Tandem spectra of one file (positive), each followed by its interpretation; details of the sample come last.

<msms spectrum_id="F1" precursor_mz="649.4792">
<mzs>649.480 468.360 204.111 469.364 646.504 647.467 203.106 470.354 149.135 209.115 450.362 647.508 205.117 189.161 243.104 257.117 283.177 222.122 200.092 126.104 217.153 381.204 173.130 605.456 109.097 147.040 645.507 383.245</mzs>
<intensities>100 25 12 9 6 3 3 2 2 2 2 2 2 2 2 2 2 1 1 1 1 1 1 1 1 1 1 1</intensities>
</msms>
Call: Best ion formula, uncertain: C40H66NaO5+. Another ion of the same compound would help confirm this. Retention time: 9.6 min.
Fragment ions: 649.480: precursor | 468.360: C31H48O3+• | 381.204: C22H30NaO4+ | 257.117: C16H17O3+ | 209.115: C10H18NaO3+ | 203.106: C13H15O2+

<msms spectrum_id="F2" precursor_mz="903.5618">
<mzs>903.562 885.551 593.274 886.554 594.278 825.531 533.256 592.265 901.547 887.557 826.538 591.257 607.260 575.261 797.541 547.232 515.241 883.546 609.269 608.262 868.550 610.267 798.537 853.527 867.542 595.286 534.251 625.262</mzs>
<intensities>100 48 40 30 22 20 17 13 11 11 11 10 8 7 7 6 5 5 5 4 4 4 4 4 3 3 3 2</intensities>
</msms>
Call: C55H75N4O7+; most likely C55H74N4O7 as [M+H]+. No structure assigned. Likely class: Tetrapyrroles and derivatives. Retention time: 9.5 min.
Fragment ions: 903.562: precursor | 885.551: C55H73N4O6+ loss of H2O | 867.542: C55H71N4O5+ loss of 2 H2O | 853.527: C54H69N4O5+ loss of CH6O2 | 825.531: C53H69N4O4+ loss of C2H6O3 | 798.537: C49H72N3O6+ | 797.541: C54H71NO4+• | 625.262: C35H37N4O7+ | 609.269: C35H37N4O6+ | 608.262: C37H38NO7+ | 593.274: C35H37N4O5+ | 592.265: C35H36N4O5+• | 591.257: C35H35N4O5+ | 575.261: C32H37N3O7+• | 547.232: C33H31N4O4+ | 533.256: C33H33N4O3+ | 515.241: C32H35O6+

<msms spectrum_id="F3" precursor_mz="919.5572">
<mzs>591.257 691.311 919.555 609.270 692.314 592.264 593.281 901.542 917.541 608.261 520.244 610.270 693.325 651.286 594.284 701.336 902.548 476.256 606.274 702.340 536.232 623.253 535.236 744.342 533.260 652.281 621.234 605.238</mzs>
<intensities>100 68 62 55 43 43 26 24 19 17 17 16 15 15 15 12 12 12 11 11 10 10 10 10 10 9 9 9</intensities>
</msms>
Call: Best ion formula, uncertain: C55H75N4O8+. This scan alone may not settle the call. Retention time: 9.8 min.
Fragment ions: 919.555: precursor | 901.542: C55H73N4O7+ loss of H2O | 702.340: C44H48NO7+ | 701.336: C44H47NO7+• | 693.325: C40H45N4O7+ | 691.311: C40H43N4O7+ | 621.234: C35H33N4O7+ | 610.270: C36H38N2O7+• | 609.270: C35H37N4O6+ | 608.261: C37H38NO7+ | 606.274: C37H38N2O6+• | 605.238: C35H33N4O6+ | 594.284: C37H40NO6+ | 592.264: C32H38N3O8+ | 536.232: C33H32N2O5+• | 533.260: C26H37N4O8+ | 520.244: C29H34N3O6+

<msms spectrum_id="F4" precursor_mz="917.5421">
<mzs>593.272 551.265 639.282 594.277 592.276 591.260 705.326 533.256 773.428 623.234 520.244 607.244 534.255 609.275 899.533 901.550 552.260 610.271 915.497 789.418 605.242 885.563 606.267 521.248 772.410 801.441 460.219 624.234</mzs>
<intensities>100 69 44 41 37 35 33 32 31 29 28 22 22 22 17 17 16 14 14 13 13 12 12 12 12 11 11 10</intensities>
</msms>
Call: Best ion formula, uncertain: C55H73N4O8+. Likely class: Tetrapyrroles and derivatives. Retention time: 9.5 min.
Fragment ions: 899.533: C55H71N4O7+ loss of H2O | 801.441: C54H59NO5+• | 789.418: C47H57N4O7+ | 705.326: C41H45N4O7+ | 639.282: C36H39N4O7+ | 624.234: C35H34N3O8+ | 610.271: C41H38O5+• | 609.275: C37H39NO7+• | 607.244: C36H35N2O7+ | 606.267: C32H38N4O8+• | 605.242: C35H33N4O6+ | 592.276: C33H40N2O8+• | 591.260: C35H35N4O5+ | 552.260: C31H38NO8+ | 534.255: C39H34O2+• | 533.256: C33H33N4O3+ | 520.244: C29H34N3O6+

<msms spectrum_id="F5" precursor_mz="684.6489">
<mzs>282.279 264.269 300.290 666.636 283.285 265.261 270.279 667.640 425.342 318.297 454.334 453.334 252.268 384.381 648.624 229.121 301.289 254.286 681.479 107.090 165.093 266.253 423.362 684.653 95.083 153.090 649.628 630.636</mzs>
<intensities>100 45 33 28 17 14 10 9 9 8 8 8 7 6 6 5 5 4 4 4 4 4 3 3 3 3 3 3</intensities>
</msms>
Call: Tentatively the lipid Cer 42:0;O4 (C42H85NO5, [M+H]+). Retention time: 9.4 min.
Fragment ions: 684.653: precursor | 666.636: C42H84NO4+ loss of H2O | 301.289: C22H37+ | 300.290: C18H38NO2+ | 282.279: C18H36NO+ | 270.279: C17H36NO+ | 264.269: C18H34N+ | 252.268: C17H34N+

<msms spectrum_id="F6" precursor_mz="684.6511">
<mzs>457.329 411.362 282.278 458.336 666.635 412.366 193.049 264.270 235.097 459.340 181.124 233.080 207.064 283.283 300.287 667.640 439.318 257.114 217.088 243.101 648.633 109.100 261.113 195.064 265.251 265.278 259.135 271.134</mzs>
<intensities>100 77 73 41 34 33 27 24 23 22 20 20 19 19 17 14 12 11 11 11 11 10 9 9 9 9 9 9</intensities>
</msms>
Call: Best ion formula, uncertain: C42H86NO5+. Some main peaks are unassigned, so the spectrum may be mixed. Retention time: 9.4 min.

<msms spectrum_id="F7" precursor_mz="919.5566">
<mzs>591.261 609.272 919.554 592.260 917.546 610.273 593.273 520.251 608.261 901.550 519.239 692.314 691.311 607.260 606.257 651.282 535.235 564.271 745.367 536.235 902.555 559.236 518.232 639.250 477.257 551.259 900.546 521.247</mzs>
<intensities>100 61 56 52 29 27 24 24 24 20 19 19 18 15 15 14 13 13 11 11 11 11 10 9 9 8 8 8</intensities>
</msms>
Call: Best ion formula, uncertain: C55H75N4O8+. Likely class: Tetrapyrroles and derivatives. Retention time: 9.8 min.
Fragment ions: 919.554: precursor | 902.555: C55H74N4O7+• | 901.550: C55H73N4O7+ loss of H2O | 691.311: C40H43N4O7+ | 651.282: C37H39N4O7+ | 609.272: C35H37N4O6+ | 608.261: C37H38NO7+ | 606.257: C36H36N3O6+ | 591.261: C35H35N4O5+ | 559.236: C34H31N4O4+ | 535.235: C32H31N4O4+ | 520.251: C25H36N4O8+• | 518.232: C34H32NO4+

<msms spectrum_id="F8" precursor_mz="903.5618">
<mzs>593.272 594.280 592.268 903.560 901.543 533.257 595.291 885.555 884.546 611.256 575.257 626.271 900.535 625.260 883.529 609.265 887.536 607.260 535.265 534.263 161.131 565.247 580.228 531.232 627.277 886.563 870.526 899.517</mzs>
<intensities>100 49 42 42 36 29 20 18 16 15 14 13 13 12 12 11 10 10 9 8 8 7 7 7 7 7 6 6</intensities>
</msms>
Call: C55H75N4O7+; most likely C55H74N4O7 as [M+H]+. No structure assigned. Retention time: 9.4 min.

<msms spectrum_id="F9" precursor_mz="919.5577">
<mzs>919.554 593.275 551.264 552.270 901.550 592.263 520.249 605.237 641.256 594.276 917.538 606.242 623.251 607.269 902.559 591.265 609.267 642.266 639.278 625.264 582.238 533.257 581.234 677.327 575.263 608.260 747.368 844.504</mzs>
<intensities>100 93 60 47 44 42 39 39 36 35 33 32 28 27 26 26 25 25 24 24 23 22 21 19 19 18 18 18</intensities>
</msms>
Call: C55H75N4O8+; most likely C55H74N4O8 as [M+H]+. No structure assigned. This scan alone may not settle the call. Retention time: 9.4 min.
Fragment ions: 919.554: precursor | 902.559: C55H74N4O7+• | 901.550: C55H73N4O7+ loss of H2O | 844.504: C53H68N2O7+• | 642.266: C35H38N4O8+• | 639.278: C36H39N4O7+ | 625.264: C35H37N4O7+ | 623.251: C35H35N4O7+ | 609.267: C35H37N4O6+ | 608.260: C35H36N4O6+• | 607.269: C38H39O7+ | 605.237: C35H33N4O6+ | 593.275: C35H37N4O5+ | 592.263: C32H38N3O8+ | 582.238: C34H34N2O7+• | 552.270: C30H38N3O7+ | 533.257: C35H35NO4+• | 520.249: C34H34NO4+

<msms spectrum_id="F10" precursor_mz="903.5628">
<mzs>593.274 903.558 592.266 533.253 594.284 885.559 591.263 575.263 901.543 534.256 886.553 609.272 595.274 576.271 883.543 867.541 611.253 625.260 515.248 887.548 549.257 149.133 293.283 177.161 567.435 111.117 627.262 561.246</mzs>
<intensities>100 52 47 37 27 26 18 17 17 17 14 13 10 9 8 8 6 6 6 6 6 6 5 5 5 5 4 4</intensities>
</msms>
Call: Best ion formula, uncertain: C55H75N4O7+. Retention time: 9.5 min.
Fragment ions: 903.558: precursor | 867.541: C55H71N4O5+ loss of 2 H2O | 609.272: C35H37N4O6+ | 594.284: C37H40NO6+ | 593.274: C35H37N4O5+ | 592.266: C37H38NO6+ | 591.263: C37H37NO6+• | 576.271: C32H38N3O7+ | 575.263: C35H35N4O4+ | 567.435: C32H59N2O6+ | 549.257: C31H37N2O7+ | 515.248: C26H35N4O7+ | 293.283: C20H37O+ | 149.133: C11H17+ | 111.117: C8H15+

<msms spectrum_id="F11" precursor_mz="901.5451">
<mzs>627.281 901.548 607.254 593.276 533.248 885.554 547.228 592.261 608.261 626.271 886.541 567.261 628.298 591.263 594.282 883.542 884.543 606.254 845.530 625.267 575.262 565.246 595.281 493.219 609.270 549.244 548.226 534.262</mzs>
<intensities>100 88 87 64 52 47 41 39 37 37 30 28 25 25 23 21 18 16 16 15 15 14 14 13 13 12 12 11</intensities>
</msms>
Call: Best ion formula, uncertain: C55H73N4O7+. The call may need more than this one scan. Retention time: 9.7 min.
Fragment ions: 901.548: precursor | 884.543: C55H72N4O6+• | 628.298: C36H42N3O7+ | 627.281: C35H39N4O7+ | 626.271: C35H38N4O7+• | 625.267: C35H37N4O7+ | 609.270: C35H37N4O6+ | 607.254: C35H35N4O6+ | 593.276: C35H37N4O5+ | 591.263: C37H37NO6+• | 567.261: C33H35N4O5+ | 565.246: C33H33N4O5+ | 548.226: C29H32N4O7+• | 547.228: C30H33N3O7+• | 493.219: C27H31N3O6+•
Chance of each structure for C55H72N4O7 [M+H]+: C=Cc1c(C)c2cc3nc(c4c5[nH]c(cc6nc(cc1[nH]2)C(C=O)=C6CC)c(C)c5C(=O)C4(O)C(=O)OC)C(CCC(=O)OCC=C(C)CCCC(C)CCCC(C)CCCC(C)C)C3C (0.28) | something else (0.72)

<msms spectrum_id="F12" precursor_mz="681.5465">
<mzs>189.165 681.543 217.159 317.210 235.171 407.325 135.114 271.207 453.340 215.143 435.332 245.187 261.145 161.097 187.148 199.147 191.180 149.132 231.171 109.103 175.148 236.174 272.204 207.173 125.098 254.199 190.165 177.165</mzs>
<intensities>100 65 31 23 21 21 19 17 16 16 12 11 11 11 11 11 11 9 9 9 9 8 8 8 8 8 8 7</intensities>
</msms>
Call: Ion formula C44H73O5+; adduct and structure open. This scan alone may not settle the call. Retention time: 9.8 min.
Fragment ions: 681.543: precursor | 317.210: C20H29O3+ | 217.159: C15H21O+ | 215.143: C15H19O+ | 207.173: C14H23O+ | 199.147: C15H19+ | 191.180: C14H23+ | 189.165: C14H21+ | 187.148: C14H19+ | 175.148: C13H19+ | 149.132: C11H17+
Chance of each structure for C44H72O5 [M+H]+: C=C(C)C12CC(OC(=O)CCCCCCCCCCCCC)C3(CCC4(C)C(CCC5C6(C)CCC(O)C(C)(C)C6CCC54C)C13)C(=O)O2 (0.12) | something else (0.88)

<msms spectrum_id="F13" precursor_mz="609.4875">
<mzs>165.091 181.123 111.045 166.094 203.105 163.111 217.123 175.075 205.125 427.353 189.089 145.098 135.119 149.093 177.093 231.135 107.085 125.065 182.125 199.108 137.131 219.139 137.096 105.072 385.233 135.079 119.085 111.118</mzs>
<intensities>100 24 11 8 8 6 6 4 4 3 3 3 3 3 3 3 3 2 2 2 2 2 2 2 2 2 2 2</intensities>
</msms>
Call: Best ion formula, uncertain: C40H65O4+. Retention time: 9.6 min.
Fragment ions: 217.123: C14H17O2+ | 203.105: C13H15O2+ | 181.123: C11H17O2+ | 175.075: C11H11O2+ | 165.091: C10H13O2+ | 163.111: C11H15O+

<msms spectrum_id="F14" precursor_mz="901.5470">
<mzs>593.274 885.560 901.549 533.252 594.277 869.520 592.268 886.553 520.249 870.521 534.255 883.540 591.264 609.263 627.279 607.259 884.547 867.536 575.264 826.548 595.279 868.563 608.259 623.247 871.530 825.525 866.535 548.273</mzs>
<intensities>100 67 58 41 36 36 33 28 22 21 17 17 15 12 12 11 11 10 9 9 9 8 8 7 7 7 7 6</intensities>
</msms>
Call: Best ion formula, uncertain: C55H73N4O7+. Another ion of the same compound would help confirm this. Retention time: 9.7 min.
Fragment ions: 901.549: precursor | 884.547: C55H72N4O6+• | 883.540: C55H71N4O6+ loss of H2O | 869.520: C54H69N4O6+ loss of CH4O | 826.548: C54H72N3O4+ loss of CHNO3 | 627.279: C35H39N4O7+ | 623.247: C35H35N4O7+ | 607.259: C37H37NO7+• | 593.274: C35H37N4O5+ | 592.268: C37H38NO6+ | 591.264: C37H37NO6+• | 575.264: C35H35N4O4+ | 548.273: C31H38N3O6+ | 520.249: C34H34NO4+

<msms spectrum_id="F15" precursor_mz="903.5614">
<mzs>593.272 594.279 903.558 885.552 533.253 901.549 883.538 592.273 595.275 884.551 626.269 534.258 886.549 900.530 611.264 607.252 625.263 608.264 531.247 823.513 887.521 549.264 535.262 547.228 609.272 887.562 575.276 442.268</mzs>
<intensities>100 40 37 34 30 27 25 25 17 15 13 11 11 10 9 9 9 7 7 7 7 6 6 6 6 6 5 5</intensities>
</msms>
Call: Best ion formula, uncertain: C55H75N4O7+. This scan alone may not settle the call. Retention time: 9.4 min.

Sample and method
Organism or sample type: Atta texana
Instrument: maXis
Sample: material: fungus garden; extract: dichloromethane-methanol (2:1); method: C18 reversed phase LC, maXis Q-TOF, ESI positive; setting: fungus garden layer D
Dataset: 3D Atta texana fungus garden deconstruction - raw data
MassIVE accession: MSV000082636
